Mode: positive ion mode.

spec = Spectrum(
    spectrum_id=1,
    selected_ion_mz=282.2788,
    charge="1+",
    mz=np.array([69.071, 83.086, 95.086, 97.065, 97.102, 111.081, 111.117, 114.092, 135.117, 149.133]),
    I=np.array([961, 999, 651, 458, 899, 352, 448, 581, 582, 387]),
    assignment=["C5H9+", "C6H11+ loss of C12H25NO", "C7H11+ loss of C11H25NO", "C6H9O+ loss of C12H27N", "C7H13+ loss of C11H23NO", "C7H11O+ loss of C11H25N", "C8H15+ loss of C10H21NO", "C6H12NO+ loss of C12H24", "C10H15+ loss of C8H21NO", "C11H17+ loss of C7H19NO"]
)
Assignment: Likely formula C18H35NO ([M+H]+, ion C18H36NO+). (p = 0.73). RT 36 s. CE 35.

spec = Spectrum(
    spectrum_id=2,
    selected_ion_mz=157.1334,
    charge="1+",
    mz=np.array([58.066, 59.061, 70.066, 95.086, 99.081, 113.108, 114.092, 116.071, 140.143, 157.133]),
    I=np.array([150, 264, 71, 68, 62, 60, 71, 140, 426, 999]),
    assignment=["C3H8N+ loss of C5H9NO", "C2H7N2+ loss of C6H10O", "C4H8N+ loss of C4H9NO", "C7H11+ loss of CH6N2O", "C6H11O+ loss of C2H6N2", "C6H13N2+ loss of C2H4O", "C6H12NO+ loss of C2H5N", "", "", "C8H17N2O+ (precursor)"]
)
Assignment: Tentative composition C8H17N2O+. (p = 0.61) The spectrum may be mixed. RT 42 s. CE 35.

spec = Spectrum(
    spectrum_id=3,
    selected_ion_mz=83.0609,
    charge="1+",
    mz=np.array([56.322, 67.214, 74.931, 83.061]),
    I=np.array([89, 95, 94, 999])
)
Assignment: Tentative composition C4H7N2+. May be an in-source fragment. RT 48 s. CE 35.

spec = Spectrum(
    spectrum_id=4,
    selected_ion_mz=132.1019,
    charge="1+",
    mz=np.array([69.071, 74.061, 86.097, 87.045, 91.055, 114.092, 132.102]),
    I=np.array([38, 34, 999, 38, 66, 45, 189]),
    assignment=["", "", "C5H12N+ loss of CH2O2", "", "", "C6H12NO+ loss of H2O", "C6H14NO2+ (precursor)"]
)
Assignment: Tentatively Isoleucine, CCC(C)C(N)C(=O)O or a related isomer (C6H13NO2, [M+H]+). Likely class: Carboxylic acids and derivatives. (p = 0.52). RT 50 s. CE 35.
Ranked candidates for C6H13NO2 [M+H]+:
- Isoleucine, CCC(C)C(N)C(=O)O 26%
- Leucine, CC(C)CC(N)C(=O)O 9%
- Norleucine, CCCCC(N)C(=O)O 3%
- none of these 62%

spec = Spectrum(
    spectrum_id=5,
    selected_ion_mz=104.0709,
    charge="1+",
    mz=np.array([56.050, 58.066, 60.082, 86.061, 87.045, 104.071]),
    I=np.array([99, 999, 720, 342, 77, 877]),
    assignment=["C3H6N+ loss of CH4O2", "C3H8N+ loss of CH2O2", "C3H10N+ loss of CO2", "C4H8NO+ loss of H2O", "C4H7O2+ loss of NH3", "C4H10NO2+ (precursor)"]
)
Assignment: Likely formula C4H9NO2 ([M+H]+, ion C4H10NO2+). (p = 0.87). RT 52 s. CE 35.

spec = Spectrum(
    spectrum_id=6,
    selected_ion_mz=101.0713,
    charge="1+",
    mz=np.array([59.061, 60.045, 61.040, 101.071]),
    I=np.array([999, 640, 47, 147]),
    assignment=["C2H7N2+ loss of C2H2O", "C2H6NO+ loss of C2H3N", "", "C4H9N2O+ (precursor)"]
)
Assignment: The ion is C4H9N2O+. This scan alone may not settle the call. (p = 0.98). RT 52 s. CE 35.

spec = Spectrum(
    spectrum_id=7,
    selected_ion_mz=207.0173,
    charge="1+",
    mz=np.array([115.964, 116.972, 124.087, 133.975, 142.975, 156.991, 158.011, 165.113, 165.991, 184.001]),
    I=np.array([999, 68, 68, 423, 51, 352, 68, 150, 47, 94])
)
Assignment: Likely inorganic or metal-containing ion. This scan alone may not settle the call. (p = 0.78). RT 52 s. CE 35.

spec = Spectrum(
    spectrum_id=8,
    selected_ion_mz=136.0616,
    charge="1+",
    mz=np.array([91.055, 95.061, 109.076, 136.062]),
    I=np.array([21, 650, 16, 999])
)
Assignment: Tentative composition C5H6N5+. This spectrum alone may not be enough to confirm it. RT 54 s. CE 35.
